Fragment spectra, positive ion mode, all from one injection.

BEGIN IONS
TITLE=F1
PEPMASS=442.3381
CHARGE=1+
57.0343 7 C3H5O+
59.0499 100 C3H7O+
115.0760 4 C6H11O2+
117.0913 61 C6H13O2+
175.1328 20 C9H19O3+
233.1756 5 C12H25O4+
END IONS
Likely PPG (7), CC(O)COC(C)COC(C)COC(C)COC(C)COC(C)COC(C)CO (C21H44O8, [M+NH4]+). Class: Organooxygen compounds. Retention 6.1 min.
Possible structures for C21H44O8 [M+NH4]+ (probability): 86% PPG (7), CC(O)COC(C)COC(C)COC(C)COC(C)COC(C)COC(C)CO; 3% CC(O)COCC(C)OCC(C)OCC(C)OCC(C)OCC(C)OCC(C)O; 11% something else

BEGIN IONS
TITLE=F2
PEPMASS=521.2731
197.1696 2
289.0532 11 C9H14NaO9+
343.2240 8 C20H32NaO3+
359.2184 3 C20H32NaO4+
451.2307 43 C22H36NaO8+ (C4H6O lost)
521.2739 100 C26H42NaO9+ (precursor)
END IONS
Ion formula probably C26H42NaO9+. Retention 6.2 min.

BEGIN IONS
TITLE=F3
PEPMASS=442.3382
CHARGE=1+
57.0343 7 C3H5O+
59.0499 100 C3H7O+
115.0754 4 C6H11O2+
117.0912 63 C6H13O2+
175.1329 20 C9H19O3+
233.1746 6 C12H25O4+
425.3101 4 C21H45O8+ (NH3 lost)
END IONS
Likely PPG (7), CC(O)COC(C)COC(C)COC(C)COC(C)COC(C)COC(C)CO (C21H44O8, [M+NH4]+). Retention 6.2 min.
Possible structures for C21H44O8 [M+NH4]+ (probability): 86% PPG (7), CC(O)COC(C)COC(C)COC(C)COC(C)COC(C)COC(C)CO; 3% CC(O)COCC(C)OCC(C)OCC(C)OCC(C)OCC(C)OCC(C)O; 11% something else

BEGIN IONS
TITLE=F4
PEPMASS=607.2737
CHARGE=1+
271.0419 7 C9H12NaO8+
289.1782 6 C16H26NaO3+
341.2079 32 C20H30NaO3+
359.2181 29 C20H32NaO4+
432.9932 4
451.2294 19 C22H36NaO8+
493.2405 100 C24H38NaO9+
537.2308 63 C25H38NaO11+ (C4H6O lost)
545.2699 16
557.7569 4
563.2827 22 C28H44NaO10+ (CO2 lost)
571.2513 6
589.2607 39 C29H42NaO11+ (H2O lost)
607.2719 71 C29H44NaO12+ (precursor)
END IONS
C29H44NaO12+; most likely C29H44O12 as [M+Na]+. No structure assigned. Retention 6.2 min.

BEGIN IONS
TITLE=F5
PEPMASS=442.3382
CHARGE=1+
57.0343 8 C3H5O+
59.0499 100 C3H7O+
117.0912 60 C6H13O2+
175.1329 21 C9H19O3+
233.1748 5 C12H25O4+
END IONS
Likely PPG (7), CC(O)COC(C)COC(C)COC(C)COC(C)COC(C)COC(C)CO (C21H44O8, [M+NH4]+). Retention 6.2 min.
Possible structures for C21H44O8 [M+NH4]+ (probability): 86% PPG (7), CC(O)COC(C)COC(C)COC(C)COC(C)COC(C)COC(C)CO; 3% CC(O)COCC(C)OCC(C)OCC(C)OCC(C)OCC(C)OCC(C)O; 11% something else

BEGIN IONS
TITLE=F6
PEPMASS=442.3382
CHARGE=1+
57.0343 8 C3H5O+
59.0499 100 C3H7O+
115.0757 5 C6H11O2+
117.0912 57 C6H13O2+
175.1329 19 C9H19O3+
233.1744 5 C12H25O4+
425.3119 4 C21H45O8+ (NH3 lost)
END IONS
Likely PPG (7), CC(O)COC(C)COC(C)COC(C)COC(C)COC(C)COC(C)CO (C21H44O8, [M+NH4]+). Class: Organooxygen compounds. Retention 6.2 min.
Possible structures for C21H44O8 [M+NH4]+ (probability): 86% PPG (7), CC(O)COC(C)COC(C)COC(C)COC(C)COC(C)COC(C)CO; 3% CC(O)COCC(C)OCC(C)OCC(C)OCC(C)OCC(C)OCC(C)O; 11% something else

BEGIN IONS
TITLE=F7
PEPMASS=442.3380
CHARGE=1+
57.0342 7 C3H5O+
59.0499 100 C3H7O+
117.0912 53 C6H13O2+
175.1328 19 C9H19O3+
233.1745 6 C12H25O4+
END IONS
Likely PPG (7), CC(O)COC(C)COC(C)COC(C)COC(C)COC(C)COC(C)CO (C21H44O8, [M+NH4]+). Retention 6.2 min.
Possible structures for C21H44O8 [M+NH4]+ (probability): 86% PPG (7), CC(O)COC(C)COC(C)COC(C)COC(C)COC(C)COC(C)CO; 3% CC(O)COCC(C)OCC(C)OCC(C)OCC(C)OCC(C)OCC(C)O; 11% something else

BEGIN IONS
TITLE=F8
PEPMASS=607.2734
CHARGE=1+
289.1779 9 C16H26NaO3+
359.2189 6 C20H32NaO4+
451.2292 20 C22H36NaO8+
493.2408 100 C24H38NaO9+
537.2300 42 C25H38NaO11+ (C4H6O lost)
563.2834 30 C28H44NaO10+ (CO2 lost)
589.2587 6
607.2716 62 C29H44NaO12+ (precursor)
END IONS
C29H44NaO12+; most likely C29H44O12 as [M+Na]+. No structure assigned. Class: Prenol lipids. Retention 6.3 min.

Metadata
Species: Persea americana
Instrument: Orbitrap Fusion
Sample: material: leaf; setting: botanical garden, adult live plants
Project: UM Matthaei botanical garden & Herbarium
